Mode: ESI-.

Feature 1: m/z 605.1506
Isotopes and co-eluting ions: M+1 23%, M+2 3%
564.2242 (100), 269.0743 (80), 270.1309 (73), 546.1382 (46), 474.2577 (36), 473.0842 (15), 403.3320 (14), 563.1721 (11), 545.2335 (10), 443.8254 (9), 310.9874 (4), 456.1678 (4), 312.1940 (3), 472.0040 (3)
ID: Best ion formula, uncertain: C28H29O15-. This scan alone may not settle the call. Much of the strong signal is not assigned to this ion. It comes off at 4078 s. Energy setting: 35.

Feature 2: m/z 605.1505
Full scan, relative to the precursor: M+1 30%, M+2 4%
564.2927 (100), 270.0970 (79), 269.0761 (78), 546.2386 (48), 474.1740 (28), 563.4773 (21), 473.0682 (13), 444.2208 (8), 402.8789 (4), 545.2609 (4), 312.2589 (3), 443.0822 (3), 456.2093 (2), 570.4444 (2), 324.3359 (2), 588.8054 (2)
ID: Best ion formula, uncertain: C28H29O15-. Much of the strong signal is not assigned to this ion. It comes off at 4083 s. Energy setting: 35.

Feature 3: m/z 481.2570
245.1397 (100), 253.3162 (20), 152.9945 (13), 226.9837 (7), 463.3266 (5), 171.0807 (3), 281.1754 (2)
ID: Best ion formula, uncertain: C22H42O9P-. The spectrum may be mixed. It comes off at 4077 s. Energy setting: 35.
Annotated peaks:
- 245.1397 C12H21O5-

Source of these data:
Listed for the study as a whole: Petroselinum crispum, blank sample
Instrument: LTQ-FT (Thermo Fisher Scientific)
Run details: cultivar: Paramount; tissue: shoot; organism: Petroselinum crispum; treatment: greenhouse grown
Dataset: LC-MS analysis of parsley
Accession: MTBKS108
